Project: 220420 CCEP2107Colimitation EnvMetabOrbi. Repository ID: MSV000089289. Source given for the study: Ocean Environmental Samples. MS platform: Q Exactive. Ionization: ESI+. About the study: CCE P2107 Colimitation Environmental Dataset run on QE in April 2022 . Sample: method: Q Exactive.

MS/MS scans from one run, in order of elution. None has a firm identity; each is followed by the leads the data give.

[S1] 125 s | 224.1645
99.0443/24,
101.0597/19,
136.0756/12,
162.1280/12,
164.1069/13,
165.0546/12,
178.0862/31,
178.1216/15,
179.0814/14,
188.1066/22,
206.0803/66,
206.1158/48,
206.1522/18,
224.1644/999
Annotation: Tentative composition C13H22NO2+. May be an in-source fragment.

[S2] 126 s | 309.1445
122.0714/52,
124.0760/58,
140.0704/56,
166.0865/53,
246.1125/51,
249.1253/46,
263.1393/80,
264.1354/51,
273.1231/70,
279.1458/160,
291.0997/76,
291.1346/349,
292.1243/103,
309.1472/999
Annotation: Precursor loses H2O to 291.1346, 2 H2O to 273.1231, CH2O2 to 263.1393. Low-mass fragments fit 166.0865 C9H12NO2+, 140.0704 C7H10NO2+, 124.0760 C7H10NO+, 122.0714 C6H8N3+. Formula: undetermined. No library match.

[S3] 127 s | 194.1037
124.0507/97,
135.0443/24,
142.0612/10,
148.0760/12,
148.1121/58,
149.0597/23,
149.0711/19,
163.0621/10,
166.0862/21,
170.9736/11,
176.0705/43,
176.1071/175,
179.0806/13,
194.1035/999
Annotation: Tentative composition C8H12N5O+.

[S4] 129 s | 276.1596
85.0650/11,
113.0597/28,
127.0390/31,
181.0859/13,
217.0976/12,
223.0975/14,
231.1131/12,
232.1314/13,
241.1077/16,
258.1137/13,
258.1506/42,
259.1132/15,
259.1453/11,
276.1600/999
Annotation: Ion formula C16H22NO3+; adduct and structure open. A better scan would help confirm this. Estimated probability 0.96.
Fragment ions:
85.0650 = C5H9O+
113.0597 = C6H9O2+
127.0390 = C6H7O3+
181.0859 = C10H13O3+ loss of C6H9N
276.1600 = precursor
Structure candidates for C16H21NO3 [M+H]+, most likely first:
16% Annotine, CC12CC34C5CCCN3CC=CC4(O)C1CC5OC2=O
84% not listed

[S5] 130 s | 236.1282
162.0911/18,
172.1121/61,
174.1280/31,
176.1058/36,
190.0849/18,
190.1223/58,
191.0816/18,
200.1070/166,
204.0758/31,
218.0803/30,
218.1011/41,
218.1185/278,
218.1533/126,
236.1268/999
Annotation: Precursor loses H2O to 218.1185, 2 H2O to 200.1070, CH2O2 to 190.1223, CH2O2 + H2O to 172.1121. Low-mass fragments fit 174.1280 C12H16N+, 172.1121 C12H14N+, 162.0911 C10H12NO+. Formula: undetermined. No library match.

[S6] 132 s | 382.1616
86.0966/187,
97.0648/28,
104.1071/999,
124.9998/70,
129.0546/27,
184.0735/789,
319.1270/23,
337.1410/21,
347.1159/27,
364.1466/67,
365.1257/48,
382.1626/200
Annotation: Low-mass fragments fit 104.1071 C5H14NO+, 86.0966 C5H12N+. Possible markers: 104.1071 (choline). Ranked ion formulas (unconfirmed): C15H29NO8P+ (score 0.14, explains 79%). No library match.

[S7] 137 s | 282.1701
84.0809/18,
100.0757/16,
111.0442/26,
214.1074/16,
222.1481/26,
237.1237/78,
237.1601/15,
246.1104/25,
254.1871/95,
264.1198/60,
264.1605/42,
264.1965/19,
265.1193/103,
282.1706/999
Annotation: Tentative composition C15H24NO4+.

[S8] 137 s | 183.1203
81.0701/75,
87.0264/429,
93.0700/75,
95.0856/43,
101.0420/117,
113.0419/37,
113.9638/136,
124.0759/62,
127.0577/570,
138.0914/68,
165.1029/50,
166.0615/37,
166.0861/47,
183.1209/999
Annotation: Tentative composition C11H19S+. Estimated probability 0.76.
Fragment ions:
81.0701 = C6H9+
87.0264 = C4H7S+ loss of C7H12
93.0700 = C7H9+ loss of C4H10S
95.0856 = C7H11+ loss of C4H8S
101.0420 = C5H9S+ loss of C6H10
113.0419 = C6H9S+ loss of C5H10
127.0577 = C7H11S+ loss of C4H8
183.1209 = precursor

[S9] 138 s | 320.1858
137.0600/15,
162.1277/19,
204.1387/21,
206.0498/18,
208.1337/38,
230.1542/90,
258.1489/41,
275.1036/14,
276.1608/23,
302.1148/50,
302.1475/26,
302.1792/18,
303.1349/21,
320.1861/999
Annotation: Tentative composition C18H26NO4+. Estimated probability 0.84.
Fragment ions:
137.0600 = C8H9O2+
162.1277 = C11H16N+
204.1387 = C13H18NO+
208.1337 = C12H18NO2+
230.1542 = C15H20NO+ loss of C3H6O3
258.1489 = C16H20NO2+ loss of C2H6O2
320.1861 = precursor

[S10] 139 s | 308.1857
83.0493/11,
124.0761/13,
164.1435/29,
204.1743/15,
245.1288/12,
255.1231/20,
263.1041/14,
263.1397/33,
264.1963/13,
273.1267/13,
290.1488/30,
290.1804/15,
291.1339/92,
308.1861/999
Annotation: Tentative composition C17H26NO4+. A better scan would help confirm this.

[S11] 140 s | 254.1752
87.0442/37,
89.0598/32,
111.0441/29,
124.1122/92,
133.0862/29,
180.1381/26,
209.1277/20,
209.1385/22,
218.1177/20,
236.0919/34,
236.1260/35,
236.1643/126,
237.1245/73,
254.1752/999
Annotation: Ion C14H24NO3+, likely [M+H]+ of C14H23NO3; structure open. Estimated probability 0.77.
Fragment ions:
87.0442 = C4H7O2+
111.0441 = C6H7O2+
124.1122 = C8H14N+
180.1381 = C11H18NO+ loss of C3H6O2
236.1643 = C14H22NO2+ loss of H2O
254.1752 = precursor

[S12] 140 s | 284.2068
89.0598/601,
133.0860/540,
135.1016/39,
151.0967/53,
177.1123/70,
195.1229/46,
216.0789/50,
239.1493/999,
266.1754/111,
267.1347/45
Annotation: Tentatively 3,6,9,12,15-Pentaoxaheptadecan-1-ol, CCOCCOCCOCCOCCOCCO (C12H26O6, [M+NH4]+). Likely class: Organooxygen compounds. Estimated probability 0.54.
Fragment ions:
89.0598 = C4H9O2+
151.0967 = C6H15O4+
195.1229 = C8H19O5+ loss of C4H11NO
239.1493 = C10H23O6+ loss of C2H7N
Structure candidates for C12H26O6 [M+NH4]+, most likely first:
54% 3,6,9,12,15-Pentaoxaheptadecan-1-ol, CCOCCOCCOCCOCCOCCO
46% not listed

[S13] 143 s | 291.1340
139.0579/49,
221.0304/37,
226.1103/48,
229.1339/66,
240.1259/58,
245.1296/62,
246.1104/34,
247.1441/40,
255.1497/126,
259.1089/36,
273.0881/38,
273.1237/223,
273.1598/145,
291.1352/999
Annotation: Tentative composition C15H19N2O4+. Estimated probability 0.79.
Fragment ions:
226.1103 = C14H14N2O+•
229.1339 = C14H17N2O+ loss of CH2O3
245.1296 = C14H17N2O2+ loss of CH2O2
247.1441 = C14H19N2O2+ loss of CO2
259.1089 = C14H15N2O3+ loss of CH4O
273.1237 = C15H17N2O3+ loss of H2O
291.1352 = precursor

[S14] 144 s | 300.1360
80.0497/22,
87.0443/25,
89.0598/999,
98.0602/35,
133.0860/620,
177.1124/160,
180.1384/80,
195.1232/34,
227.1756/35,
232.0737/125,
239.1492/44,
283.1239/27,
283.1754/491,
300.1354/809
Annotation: Precursor loses C5H8 to 232.0737. Low-mass fragments fit 89.0598 C4H9O2+. Possible markers: 89.0598 (polyethylene glycol unit). Formula: undetermined. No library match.

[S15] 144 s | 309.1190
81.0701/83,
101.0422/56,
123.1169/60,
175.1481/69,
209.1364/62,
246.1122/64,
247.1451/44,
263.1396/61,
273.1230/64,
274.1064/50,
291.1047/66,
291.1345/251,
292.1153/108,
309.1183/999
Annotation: Low-mass fragments fit 81.0701 C6H9+. Formula: undetermined. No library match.
